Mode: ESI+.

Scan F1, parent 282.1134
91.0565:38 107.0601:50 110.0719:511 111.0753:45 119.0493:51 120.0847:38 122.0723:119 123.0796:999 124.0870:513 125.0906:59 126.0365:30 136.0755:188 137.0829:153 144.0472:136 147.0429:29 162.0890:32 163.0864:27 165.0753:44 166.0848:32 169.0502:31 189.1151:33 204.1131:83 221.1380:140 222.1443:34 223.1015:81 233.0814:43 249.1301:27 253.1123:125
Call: Fragments with one fitting formula: 124.0870 C6H10N3+. No formula scored well. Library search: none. Elutes at 0.5 min.

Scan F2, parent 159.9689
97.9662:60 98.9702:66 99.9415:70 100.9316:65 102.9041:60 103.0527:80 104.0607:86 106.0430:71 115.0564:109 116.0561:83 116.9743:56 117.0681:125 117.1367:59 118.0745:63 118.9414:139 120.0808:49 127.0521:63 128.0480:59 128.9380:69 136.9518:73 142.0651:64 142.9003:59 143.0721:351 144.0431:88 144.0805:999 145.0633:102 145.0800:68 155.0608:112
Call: No formula scored well. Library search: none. Elutes at 1.3 min.

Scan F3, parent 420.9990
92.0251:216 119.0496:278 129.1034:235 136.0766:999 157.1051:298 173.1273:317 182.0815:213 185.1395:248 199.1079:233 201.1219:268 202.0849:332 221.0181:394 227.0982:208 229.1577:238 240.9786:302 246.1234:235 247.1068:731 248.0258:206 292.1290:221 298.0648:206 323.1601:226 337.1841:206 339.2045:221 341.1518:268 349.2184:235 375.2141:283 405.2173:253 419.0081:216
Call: Fragments with one fitting formula: 136.0766 C8H10NO+. Commonly read as 136.0766 (tyrosine immonium), though other structures fit. No formula scored well. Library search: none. Elutes at 3.1 min.

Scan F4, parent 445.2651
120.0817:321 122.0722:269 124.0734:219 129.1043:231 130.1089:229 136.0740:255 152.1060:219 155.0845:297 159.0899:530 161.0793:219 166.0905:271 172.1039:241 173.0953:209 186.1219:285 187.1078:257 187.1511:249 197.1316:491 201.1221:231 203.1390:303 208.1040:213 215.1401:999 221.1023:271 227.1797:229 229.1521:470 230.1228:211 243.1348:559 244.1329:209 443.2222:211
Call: Fragments with one fitting formula: 120.0817 C8H10N+. Commonly read as 120.0817 (phenylalanine immonium), though other structures fit. No formula scored well. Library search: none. Elutes at 3.4 min.

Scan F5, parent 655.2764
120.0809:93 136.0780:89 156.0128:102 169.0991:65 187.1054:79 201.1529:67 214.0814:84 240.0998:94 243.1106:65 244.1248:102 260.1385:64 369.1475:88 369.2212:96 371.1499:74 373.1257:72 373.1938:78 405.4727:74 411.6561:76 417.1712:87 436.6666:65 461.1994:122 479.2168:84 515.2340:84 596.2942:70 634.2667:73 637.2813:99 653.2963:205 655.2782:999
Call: Fragments: 515.2340 C34H31N2O3+, 369.2212 C27H29O+, 120.0809 C8H10N+. Tentative composition C36H39N4O8+. Elutes at 3.6 min.

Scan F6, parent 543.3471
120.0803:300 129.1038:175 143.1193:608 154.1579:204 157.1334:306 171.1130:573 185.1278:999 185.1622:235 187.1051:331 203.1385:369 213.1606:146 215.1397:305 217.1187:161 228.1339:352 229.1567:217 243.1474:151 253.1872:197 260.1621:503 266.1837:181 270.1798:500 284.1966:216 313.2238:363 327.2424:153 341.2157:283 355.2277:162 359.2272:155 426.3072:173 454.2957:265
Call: Tentative composition C25H47N6O7+. This scan alone may not settle the call. Confidence 0.72. Elutes at 3.9 min.

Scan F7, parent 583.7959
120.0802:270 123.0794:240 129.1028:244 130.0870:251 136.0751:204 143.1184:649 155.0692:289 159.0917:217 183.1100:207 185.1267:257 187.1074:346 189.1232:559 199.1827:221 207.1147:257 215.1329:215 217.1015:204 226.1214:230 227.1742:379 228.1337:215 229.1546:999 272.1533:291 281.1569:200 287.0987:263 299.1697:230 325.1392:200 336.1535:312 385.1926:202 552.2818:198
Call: Fragments with one fitting formula: 159.0917 C10H11N2+, 143.1184 C7H15N2O+, 130.0870 C6H12NO2+, 129.1028 C6H13N2O+, 120.0802 C8H10N+. Commonly read as 159.0917 (tryptophan immonium), 120.0802 (phenylalanine immonium), though other structures fit. No formula scored well. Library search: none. Elutes at 4.2 min.

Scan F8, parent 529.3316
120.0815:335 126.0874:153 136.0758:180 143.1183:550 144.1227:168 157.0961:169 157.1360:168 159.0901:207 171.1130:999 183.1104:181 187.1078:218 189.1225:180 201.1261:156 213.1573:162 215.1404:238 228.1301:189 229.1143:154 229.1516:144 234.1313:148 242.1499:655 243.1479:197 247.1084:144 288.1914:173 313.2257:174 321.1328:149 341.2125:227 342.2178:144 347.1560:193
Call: Fragments with one fitting formula: 143.1183 C7H15N2O+, 120.0815 C8H10N+. Commonly read as 120.0815 (phenylalanine immonium), though other structures fit. No formula scored well. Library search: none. Elutes at 4.3 min.

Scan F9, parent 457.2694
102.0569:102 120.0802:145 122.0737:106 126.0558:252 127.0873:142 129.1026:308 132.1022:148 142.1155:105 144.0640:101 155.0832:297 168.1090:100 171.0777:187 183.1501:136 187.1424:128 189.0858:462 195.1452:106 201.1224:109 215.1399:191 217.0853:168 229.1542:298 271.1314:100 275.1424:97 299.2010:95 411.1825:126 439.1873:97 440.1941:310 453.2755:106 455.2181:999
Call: Fragments with one fitting formula: 132.1022 C6H14NO2+, 129.1026 C6H13N2O+, 127.0873 C6H11N2O+, 126.0558 C6H8NO2+, 120.0802 C8H10N+. No formula scored well. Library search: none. Elutes at 4.4 min.

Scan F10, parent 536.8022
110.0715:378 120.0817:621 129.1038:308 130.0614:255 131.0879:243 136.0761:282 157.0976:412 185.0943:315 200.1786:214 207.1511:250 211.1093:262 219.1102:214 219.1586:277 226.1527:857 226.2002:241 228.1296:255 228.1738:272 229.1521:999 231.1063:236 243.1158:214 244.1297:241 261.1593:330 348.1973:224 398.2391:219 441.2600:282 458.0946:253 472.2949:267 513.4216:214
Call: Fragments with one fitting formula: 157.0976 C7H13N2O2+, 136.0761 C8H10NO+, 120.0817 C8H10N+, 110.0715 C5H8N3+. Commonly read as 136.0761 (tyrosine immonium), 120.0817 (phenylalanine immonium), 110.0715 (histidine immonium), though other structures fit. No formula scored well. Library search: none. Elutes at 4.4 min.

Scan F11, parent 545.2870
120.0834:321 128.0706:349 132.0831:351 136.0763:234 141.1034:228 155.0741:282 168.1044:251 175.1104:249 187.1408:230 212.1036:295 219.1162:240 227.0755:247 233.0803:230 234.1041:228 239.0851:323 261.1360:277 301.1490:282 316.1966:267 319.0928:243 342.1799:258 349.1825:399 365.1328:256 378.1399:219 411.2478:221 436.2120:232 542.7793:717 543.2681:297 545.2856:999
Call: Fragments with one fitting formula: 136.0763 C8H10NO+. Commonly read as 136.0763 (tyrosine immonium), though other structures fit. No formula scored well. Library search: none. Elutes at 4.6 min.

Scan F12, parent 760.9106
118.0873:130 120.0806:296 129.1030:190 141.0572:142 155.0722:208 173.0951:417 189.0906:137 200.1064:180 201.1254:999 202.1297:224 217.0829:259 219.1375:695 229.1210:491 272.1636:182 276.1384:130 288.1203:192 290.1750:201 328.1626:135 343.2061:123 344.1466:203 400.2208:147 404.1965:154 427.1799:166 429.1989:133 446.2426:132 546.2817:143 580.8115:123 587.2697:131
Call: Fragments with one fitting formula: 129.1030 C6H13N2O+, 120.0806 C8H10N+. Commonly read as 120.0806 (phenylalanine immonium), though other structures fit. No formula scored well. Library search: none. Elutes at 4.8 min.

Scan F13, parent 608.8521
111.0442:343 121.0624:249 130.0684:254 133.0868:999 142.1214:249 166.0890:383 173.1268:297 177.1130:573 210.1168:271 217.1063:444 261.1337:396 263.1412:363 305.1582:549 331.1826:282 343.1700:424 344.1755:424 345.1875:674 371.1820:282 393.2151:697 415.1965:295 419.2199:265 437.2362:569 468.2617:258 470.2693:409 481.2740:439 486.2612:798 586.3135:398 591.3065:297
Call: Fragments with one fitting formula: 133.0868 C6H13O3+, 111.0442 C6H7O2+. Commonly read as 133.0868 (polyethylene glycol unit), though other structures fit. No formula scored well. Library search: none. Elutes at 4.8 min.

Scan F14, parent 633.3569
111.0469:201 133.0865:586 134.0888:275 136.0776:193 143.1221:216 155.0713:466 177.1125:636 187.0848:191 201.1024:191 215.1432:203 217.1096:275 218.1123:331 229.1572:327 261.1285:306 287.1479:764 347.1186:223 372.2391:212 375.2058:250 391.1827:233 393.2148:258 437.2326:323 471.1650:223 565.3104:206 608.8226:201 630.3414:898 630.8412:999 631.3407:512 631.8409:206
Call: Fragments with one fitting formula: 155.0713 C8H11O3+, 133.0865 C6H13O3+. Commonly read as 133.0865 (polyethylene glycol unit), though other structures fit. No formula scored well. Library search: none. Elutes at 4.8 min.

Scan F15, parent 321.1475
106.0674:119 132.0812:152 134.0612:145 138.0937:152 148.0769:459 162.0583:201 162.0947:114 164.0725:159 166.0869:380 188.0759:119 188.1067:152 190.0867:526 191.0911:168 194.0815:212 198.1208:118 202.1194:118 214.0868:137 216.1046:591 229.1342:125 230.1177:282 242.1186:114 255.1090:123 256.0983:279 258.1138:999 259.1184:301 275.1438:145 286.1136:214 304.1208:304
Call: Losses from the precursor: NH3 to 304.1208. Fragments with one fitting formula: 132.0812 C9H10N+. No formula scored well. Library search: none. Elutes at 4.9 min.

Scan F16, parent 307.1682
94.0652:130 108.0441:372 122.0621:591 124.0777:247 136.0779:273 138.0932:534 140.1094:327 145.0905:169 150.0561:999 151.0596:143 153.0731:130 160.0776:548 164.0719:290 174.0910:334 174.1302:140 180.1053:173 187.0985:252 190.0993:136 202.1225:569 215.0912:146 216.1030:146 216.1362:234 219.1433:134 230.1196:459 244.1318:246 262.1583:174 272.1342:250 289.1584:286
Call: Losses from the precursor: H2O to 289.1584. Fragments with one fitting formula: 94.0652 C6H8N+. No formula scored well. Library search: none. Elutes at 4.9 min.

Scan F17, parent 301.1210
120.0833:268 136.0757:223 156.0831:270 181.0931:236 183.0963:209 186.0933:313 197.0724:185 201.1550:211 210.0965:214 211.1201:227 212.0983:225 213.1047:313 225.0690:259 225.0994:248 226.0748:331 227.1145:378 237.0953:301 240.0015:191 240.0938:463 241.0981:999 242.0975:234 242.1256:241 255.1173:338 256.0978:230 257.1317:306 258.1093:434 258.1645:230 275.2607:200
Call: Losses from the precursor: CO2 to 257.1317. No formula scored well. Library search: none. Elutes at 4.9 min.

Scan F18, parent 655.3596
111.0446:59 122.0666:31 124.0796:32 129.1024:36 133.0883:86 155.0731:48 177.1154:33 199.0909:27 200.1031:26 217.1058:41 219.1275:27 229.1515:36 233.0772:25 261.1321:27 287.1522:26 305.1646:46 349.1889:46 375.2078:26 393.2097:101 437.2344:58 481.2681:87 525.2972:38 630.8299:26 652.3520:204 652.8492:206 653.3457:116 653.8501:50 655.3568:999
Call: Fragments with one fitting formula: 129.1024 C6H13N2O+, 111.0446 C6H7O2+. No formula scored well. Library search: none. Elutes at 4.9 min.

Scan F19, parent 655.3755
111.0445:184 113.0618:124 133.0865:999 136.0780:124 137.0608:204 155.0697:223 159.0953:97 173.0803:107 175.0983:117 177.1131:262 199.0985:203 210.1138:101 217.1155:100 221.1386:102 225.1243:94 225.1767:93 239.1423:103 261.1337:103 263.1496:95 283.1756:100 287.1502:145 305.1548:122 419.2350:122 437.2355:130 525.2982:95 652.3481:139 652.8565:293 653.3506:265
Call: Fragments with one fitting formula: 133.0865 C6H13O3+, 111.0445 C6H7O2+. Commonly read as 133.0865 (polyethylene glycol unit), though other structures fit. No formula scored well. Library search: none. Elutes at 5.0 min.

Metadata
Source: Homo sapiens
Acquired on: maXis
Study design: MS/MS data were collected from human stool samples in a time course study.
Method: maXis instrument, MS/MS
Material: stool
Data set: Human Stool Study from Human Stool
Keywords: Human, Time Course, Stool
MassIVE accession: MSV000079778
